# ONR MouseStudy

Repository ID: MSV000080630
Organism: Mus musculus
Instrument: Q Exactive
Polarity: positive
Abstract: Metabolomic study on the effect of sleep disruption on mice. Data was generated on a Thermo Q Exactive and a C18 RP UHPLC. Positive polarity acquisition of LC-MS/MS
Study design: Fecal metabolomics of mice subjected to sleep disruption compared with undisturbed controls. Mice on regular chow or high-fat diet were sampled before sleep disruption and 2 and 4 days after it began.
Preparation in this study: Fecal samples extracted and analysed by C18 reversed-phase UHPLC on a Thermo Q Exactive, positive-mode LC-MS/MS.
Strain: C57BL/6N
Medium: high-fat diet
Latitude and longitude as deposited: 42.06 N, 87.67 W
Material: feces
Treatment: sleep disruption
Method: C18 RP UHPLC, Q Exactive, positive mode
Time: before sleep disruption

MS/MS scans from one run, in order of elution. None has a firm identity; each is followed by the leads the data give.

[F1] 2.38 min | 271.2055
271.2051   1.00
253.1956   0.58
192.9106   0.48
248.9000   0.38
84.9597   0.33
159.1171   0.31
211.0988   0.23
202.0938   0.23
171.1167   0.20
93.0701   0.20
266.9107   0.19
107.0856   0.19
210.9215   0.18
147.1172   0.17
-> Ion formula probably C19H27O+. Likely class: Steroids and steroid derivatives. Estimated probability 0.87.
Peaks: 93.0701 C7H9+; 107.0856 C8H11+; 147.1172 C11H15+; 159.1171 C12H15+; 171.1167 C13H15+; 253.1956 C19H25+ (loss of H2O); 271.2051 precursor
Candidates, with the chance of each: CC12CCC3C(C=CC4=CCCCC43C)C1CCC2=O as [M+H]+, p=0.28; Dehydroepiandrosterone, CC12CCC3C(CC=C4CC(O)CCC43C)C1CCC2=O as [M+H-H2O]+, p=0.08; not listed, p=0.64

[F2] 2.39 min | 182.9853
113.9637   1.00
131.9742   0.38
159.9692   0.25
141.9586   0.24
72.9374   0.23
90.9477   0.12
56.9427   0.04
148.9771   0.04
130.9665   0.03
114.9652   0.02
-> Reads as inorganic or metal-containing ion. Estimated probability 0.80.

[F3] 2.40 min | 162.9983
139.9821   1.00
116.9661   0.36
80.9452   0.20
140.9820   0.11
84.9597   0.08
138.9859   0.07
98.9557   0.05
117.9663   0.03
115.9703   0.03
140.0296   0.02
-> Reads as inorganic or metal-containing ion. Estimated probability 0.80.

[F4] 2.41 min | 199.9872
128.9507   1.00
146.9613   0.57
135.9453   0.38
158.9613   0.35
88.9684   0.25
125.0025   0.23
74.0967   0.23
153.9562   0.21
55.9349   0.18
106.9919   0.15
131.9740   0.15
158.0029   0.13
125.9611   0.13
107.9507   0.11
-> Reads as inorganic or metal-containing ion. Estimated probability 0.80.

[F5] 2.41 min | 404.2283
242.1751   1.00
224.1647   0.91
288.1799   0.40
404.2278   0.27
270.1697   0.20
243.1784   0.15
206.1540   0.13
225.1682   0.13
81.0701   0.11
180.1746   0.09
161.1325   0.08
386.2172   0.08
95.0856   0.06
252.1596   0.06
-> Ion C19H34NO8+, likely [M+H]+ of C19H33NO8; structure open. Estimated probability 0.84.
Peaks: 81.0701 C6H9+; 95.0856 C7H11+; 161.1325 C12H17+; 180.1746 C12H22N+; 206.1540 C13H20NO+; 224.1647 C13H22NO2+; 242.1751 C13H24NO3+; 252.1596 C14H22NO3+; 270.1697 C14H24NO4+; 288.1799 C14H26NO5+; 386.2172 C19H32NO7+ (loss of H2O); 404.2278 precursor

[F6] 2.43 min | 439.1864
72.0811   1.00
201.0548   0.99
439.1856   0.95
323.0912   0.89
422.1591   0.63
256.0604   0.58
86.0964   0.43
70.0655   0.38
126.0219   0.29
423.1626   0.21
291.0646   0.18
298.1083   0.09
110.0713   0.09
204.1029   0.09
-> Ion C24H27N2O6+, likely [M+H]+ of C24H26N2O6; structure open. This scan alone may not settle the call. Estimated probability 0.79.
Peaks: 70.0655 C4H8N+; 72.0811 C4H10N+; 86.0964 C5H12N+; 201.0548 C12H9O3+; 204.1029 C12H14NO2+; 256.0604 C14H10NO4+; 291.0646 C18H11O4+; 298.1083 C17H16NO4+; 323.0912 C19H15O5+; 422.1591 C24H24NO6+ (loss of NH3); 439.1856 precursor

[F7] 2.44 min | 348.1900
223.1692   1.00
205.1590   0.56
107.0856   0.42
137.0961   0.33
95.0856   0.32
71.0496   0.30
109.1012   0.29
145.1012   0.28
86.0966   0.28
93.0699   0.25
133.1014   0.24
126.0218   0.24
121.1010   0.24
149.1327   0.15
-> Small ions: 149.1327 C11H17+, 145.1012 C11H13+, 133.1014 C10H13+, 121.1010 C9H13+, 109.1012 C8H13+, 107.0856 C8H11+, 95.0856 C7H11+, 93.0699 C7H9+, 86.0966 C5H12N+, 71.0496 C4H7O+. Often a marker: 86.0966 (leucine or isoleucine immonium); isomers are possible.

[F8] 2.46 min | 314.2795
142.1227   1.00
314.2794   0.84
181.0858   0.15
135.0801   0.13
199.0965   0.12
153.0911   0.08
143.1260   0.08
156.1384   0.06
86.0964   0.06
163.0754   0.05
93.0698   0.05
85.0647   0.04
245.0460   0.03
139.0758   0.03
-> Tentative formulas, best first: C17H36N3O2+ (74% of fragment height). If right, neutral C17H35N3O2, [M+H]+. Under C17H36N3O2+: fragments: 163.0754 C10H11O2+, 156.1384 C9H18NO+, 153.0911 C9H13O2+, 142.1227 C8H16NO+, 135.0801 C9H11O+, 93.0698 C7H9+, 86.0964 C5H12N+.

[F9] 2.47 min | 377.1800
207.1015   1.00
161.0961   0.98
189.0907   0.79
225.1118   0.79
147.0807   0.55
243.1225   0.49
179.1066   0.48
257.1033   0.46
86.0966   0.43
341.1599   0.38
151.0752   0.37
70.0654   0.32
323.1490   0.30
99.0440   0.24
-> The ion at 189.0907 would be the monomer if this is a proton-bound dimer. Losses from the precursor: 2 H2O to 341.1599, 3 H2O to 323.1490. Small ions: 86.0966 C5H12N+, 70.0654 C4H8N+. Often a marker: 86.0966 (leucine or isoleucine immonium), 70.0654 (proline immonium); isomers are possible.

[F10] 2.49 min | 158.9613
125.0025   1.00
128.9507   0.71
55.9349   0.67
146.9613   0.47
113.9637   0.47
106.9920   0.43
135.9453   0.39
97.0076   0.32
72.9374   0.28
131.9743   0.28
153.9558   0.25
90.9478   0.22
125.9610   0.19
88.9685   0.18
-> Reads as inorganic or metal-containing ion. Estimated probability 0.80.

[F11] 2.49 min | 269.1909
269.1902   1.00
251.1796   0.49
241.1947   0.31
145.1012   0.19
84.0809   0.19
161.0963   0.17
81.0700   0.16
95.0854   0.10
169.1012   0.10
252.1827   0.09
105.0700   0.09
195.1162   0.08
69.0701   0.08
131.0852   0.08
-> Losses from the precursor: H2O to 251.1796. Small ions: 169.1012 C13H13+, 145.1012 C11H13+, 131.0852 C10H11+, 105.0700 C8H9+, 95.0854 C7H11+, 81.0700 C6H9+, 69.0701 C5H9+.

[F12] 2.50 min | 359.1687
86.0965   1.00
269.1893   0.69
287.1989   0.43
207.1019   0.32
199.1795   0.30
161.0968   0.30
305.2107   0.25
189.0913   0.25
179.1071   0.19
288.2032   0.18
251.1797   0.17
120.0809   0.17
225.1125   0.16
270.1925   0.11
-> Losses from the precursor: C6H12O6 to 179.1071. Small ions: 120.0809 C8H10N+, 86.0965 C5H12N+. Often a marker: 120.0809 (phenylalanine immonium), 86.0965 (leucine or isoleucine immonium); isomers are possible.

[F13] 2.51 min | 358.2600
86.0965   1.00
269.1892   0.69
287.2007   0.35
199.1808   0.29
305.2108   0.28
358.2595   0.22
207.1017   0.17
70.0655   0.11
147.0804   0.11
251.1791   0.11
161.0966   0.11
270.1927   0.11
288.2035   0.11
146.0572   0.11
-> Small ions: 86.0965 C5H12N+, 70.0655 C4H8N+. Often a marker: 86.0965 (leucine or isoleucine immonium); isomers are possible. Tentative formulas, best first: C19H36NO5+ (69% of fragment height).

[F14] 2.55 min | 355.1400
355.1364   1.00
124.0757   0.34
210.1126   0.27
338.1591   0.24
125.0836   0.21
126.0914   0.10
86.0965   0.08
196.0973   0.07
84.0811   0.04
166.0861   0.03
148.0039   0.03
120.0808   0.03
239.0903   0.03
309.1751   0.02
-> Small ions: 120.0808 C8H10N+, 86.0965 C5H12N+, 84.0811 C5H10N+. Often a marker: 86.0965 (leucine or isoleucine immonium); isomers are possible.

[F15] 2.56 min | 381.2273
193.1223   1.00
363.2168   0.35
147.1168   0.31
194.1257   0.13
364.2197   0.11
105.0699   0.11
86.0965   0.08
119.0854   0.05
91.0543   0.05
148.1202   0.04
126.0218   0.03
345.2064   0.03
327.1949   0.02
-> Losses from the precursor: H2O to 363.2168. Small ions: 147.1168 C11H15+, 119.0854 C9H11+, 105.0699 C8H9+, 86.0965 C5H12N+. Tentative formulas, best first: C22H29N4O2+ (87% of fragment height).

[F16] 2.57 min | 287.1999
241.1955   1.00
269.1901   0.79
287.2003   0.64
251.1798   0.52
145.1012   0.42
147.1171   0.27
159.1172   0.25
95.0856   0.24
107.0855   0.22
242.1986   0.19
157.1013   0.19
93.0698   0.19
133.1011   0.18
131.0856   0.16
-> Losses from the precursor: H2O to 269.1901, 2 H2O to 251.1798, CH2O2 to 241.1955. Small ions: 159.1172 C12H15+, 157.1013 C12H13+, 147.1171 C11H15+, 145.1012 C11H13+, 133.1011 C10H13+, 131.0856 C10H11+, 107.0855 C8H11+, 95.0856 C7H11+, 93.0698 C7H9+.

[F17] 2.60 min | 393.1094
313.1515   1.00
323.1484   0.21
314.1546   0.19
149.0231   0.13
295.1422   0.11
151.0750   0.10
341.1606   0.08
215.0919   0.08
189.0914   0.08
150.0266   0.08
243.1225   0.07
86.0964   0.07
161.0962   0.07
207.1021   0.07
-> Losses from the precursor: SO3 to 313.1515. Small ions: 86.0964 C5H12N+.

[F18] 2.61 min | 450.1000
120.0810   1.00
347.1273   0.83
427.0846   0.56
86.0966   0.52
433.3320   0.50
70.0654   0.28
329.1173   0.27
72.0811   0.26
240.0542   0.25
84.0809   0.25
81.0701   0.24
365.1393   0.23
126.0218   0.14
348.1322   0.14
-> Small ions: 120.0810 C8H10N+, 86.0966 C5H12N+, 84.0809 C5H10N+, 81.0701 C6H9+, 72.0811 C4H10N+, 70.0654 C4H8N+. Often a marker: 120.0810 (phenylalanine immonium), 86.0966 (leucine or isoleucine immonium), 84.0809 (lysine or pipecolate immonium); isomers are possible.

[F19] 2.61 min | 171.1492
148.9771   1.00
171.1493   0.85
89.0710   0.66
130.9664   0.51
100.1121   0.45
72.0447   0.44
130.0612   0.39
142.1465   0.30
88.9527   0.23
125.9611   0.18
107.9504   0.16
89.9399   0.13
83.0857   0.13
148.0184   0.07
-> Ion C9H19N2O+, likely [M+H]+ of C9H18N2O; structure open.

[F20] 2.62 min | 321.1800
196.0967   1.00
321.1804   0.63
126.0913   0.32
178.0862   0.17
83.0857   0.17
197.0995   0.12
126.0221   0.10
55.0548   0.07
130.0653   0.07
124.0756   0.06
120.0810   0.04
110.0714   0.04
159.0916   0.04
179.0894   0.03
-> Ion formula probably C17H25N2O4+. This spectrum alone may not be enough to confirm it. Estimated probability 0.56.
Peaks: 55.0548 C4H7+; 83.0857 C6H11+; 124.0756 C7H10NO+; 126.0913 C7H12NO+; 130.0653 C9H8N+; 178.0862 C10H12NO2+; 196.0967 C10H14NO3+; 321.1804 precursor

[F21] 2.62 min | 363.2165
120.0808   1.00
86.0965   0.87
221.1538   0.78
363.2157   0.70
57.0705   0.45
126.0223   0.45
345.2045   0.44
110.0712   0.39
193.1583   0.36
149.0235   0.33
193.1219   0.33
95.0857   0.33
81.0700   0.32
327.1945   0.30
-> Losses from the precursor: 2 H2O to 327.1945. Small ions: 120.0808 C8H10N+, 95.0857 C7H11+, 86.0965 C5H12N+, 81.0700 C6H9+, 57.0705 C4H9+. Often a marker: 120.0808 (phenylalanine immonium), 86.0965 (leucine or isoleucine immonium); isomers are possible.

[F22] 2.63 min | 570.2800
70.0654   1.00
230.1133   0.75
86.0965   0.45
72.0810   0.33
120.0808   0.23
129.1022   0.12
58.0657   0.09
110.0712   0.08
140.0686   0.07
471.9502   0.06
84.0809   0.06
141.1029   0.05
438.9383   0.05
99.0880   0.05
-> Small ions: 120.0808 C8H10N+, 86.0965 C5H12N+, 84.0809 C5H10N+, 72.0810 C4H10N+, 70.0654 C4H8N+, 58.0657 C3H8N+. Often a marker: 120.0808 (phenylalanine immonium), 86.0965 (leucine or isoleucine immonium), 70.0654 (proline immonium); isomers are possible.

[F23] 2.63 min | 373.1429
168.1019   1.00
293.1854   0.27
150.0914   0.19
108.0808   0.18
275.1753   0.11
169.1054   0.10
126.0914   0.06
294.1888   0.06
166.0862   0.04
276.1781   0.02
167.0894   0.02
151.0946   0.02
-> Losses from the precursor: SO3 to 293.1854. Small ions: 108.0808 C7H10N+. Tentative formulas, best first: C16H25N2O6S+ (87% of fragment height).

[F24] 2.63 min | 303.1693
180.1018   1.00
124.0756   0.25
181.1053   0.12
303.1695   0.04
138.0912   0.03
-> Ion formula probably C17H23N2O3+. Estimated probability 0.53.
Peaks: 124.0756 C7H10NO+; 180.1018 C10H14NO2+; 303.1695 precursor

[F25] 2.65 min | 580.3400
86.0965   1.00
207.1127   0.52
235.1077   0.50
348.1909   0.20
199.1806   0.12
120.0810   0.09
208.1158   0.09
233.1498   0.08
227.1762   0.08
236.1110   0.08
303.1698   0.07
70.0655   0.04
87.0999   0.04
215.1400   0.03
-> Small ions: 120.0810 C8H10N+, 86.0965 C5H12N+. Often a marker: 86.0965 (leucine or isoleucine immonium); isomers are possible.

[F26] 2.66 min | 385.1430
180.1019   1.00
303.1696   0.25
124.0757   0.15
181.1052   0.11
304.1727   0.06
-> Tentative formulas, best first: C17H25N2O6S+ (87% of fragment height).

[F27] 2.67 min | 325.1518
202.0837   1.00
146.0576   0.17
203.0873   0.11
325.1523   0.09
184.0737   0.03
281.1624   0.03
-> Ion C17H22N2NaO3+, likely [M+Na]+ of C17H22N2O3; structure open. Estimated probability 0.72.
Peaks: 146.0576 C7H9NNaO+; 202.0837 C10H13NNaO2+; 325.1523 precursor

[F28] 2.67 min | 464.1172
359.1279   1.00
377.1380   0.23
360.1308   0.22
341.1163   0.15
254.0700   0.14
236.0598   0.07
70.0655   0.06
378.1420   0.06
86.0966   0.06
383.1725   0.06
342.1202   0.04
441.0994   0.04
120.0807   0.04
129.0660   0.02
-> Small ions: 86.0966 C5H12N+, 70.0655 C4H8N+. Tentative formulas, best first: C20H28ClKN3O3S+ (96% of fragment height).

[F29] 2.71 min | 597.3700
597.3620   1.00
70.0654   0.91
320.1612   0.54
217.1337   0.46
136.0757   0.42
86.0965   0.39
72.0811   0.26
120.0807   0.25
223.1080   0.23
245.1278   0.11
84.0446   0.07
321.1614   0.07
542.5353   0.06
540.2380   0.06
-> Small ions: 120.0807 C8H10N+, 86.0965 C5H12N+, 84.0446 C4H6NO+, 72.0811 C4H10N+, 70.0654 C4H8N+. Often a marker: 120.0807 (phenylalanine immonium), 86.0965 (leucine or isoleucine immonium), 70.0654 (proline immonium); isomers are possible.
